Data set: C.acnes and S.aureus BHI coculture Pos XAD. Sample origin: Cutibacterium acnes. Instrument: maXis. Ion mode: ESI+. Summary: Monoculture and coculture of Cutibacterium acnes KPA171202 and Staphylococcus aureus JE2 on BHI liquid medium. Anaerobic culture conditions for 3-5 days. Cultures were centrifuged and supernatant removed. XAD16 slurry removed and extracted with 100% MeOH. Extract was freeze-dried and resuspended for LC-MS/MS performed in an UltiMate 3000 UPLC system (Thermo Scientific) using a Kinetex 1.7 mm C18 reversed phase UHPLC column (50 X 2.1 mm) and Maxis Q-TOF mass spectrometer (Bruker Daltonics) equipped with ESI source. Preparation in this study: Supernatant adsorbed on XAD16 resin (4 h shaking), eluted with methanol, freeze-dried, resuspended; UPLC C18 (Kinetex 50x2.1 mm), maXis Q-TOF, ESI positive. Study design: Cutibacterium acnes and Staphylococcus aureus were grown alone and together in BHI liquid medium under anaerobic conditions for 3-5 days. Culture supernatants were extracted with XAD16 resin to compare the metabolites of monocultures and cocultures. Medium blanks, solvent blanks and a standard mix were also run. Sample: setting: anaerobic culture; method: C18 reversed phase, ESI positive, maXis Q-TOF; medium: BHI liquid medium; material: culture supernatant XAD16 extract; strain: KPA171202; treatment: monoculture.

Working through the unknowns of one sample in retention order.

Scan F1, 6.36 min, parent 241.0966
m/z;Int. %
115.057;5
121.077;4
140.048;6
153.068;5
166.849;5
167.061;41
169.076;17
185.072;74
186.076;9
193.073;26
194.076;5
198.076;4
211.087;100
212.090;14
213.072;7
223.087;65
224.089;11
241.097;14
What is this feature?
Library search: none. Formula: undetermined. Losses from the precursor: H2O to 223.087, CH2O to 211.087.

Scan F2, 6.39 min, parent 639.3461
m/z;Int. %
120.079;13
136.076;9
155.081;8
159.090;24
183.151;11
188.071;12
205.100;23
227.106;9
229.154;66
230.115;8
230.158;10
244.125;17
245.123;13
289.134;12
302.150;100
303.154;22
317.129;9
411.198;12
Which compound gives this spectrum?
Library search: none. Formula: undetermined. By mass alone: 159.090 C10H11N2+, 136.076 C8H10NO+. Often a marker: 159.090 (tryptophan immonium); isomers are possible.

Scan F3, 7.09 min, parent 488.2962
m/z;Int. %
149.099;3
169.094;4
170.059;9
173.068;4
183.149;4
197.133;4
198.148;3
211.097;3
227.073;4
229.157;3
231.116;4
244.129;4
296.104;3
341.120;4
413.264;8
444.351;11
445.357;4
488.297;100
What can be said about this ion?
Tentative composition C26H43NNaO6+. Another ion of the same compound would help confirm this.

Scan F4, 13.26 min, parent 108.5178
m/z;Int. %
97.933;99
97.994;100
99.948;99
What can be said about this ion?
Reads as inorganic or metal-containing ion. This scan alone may not settle the call.
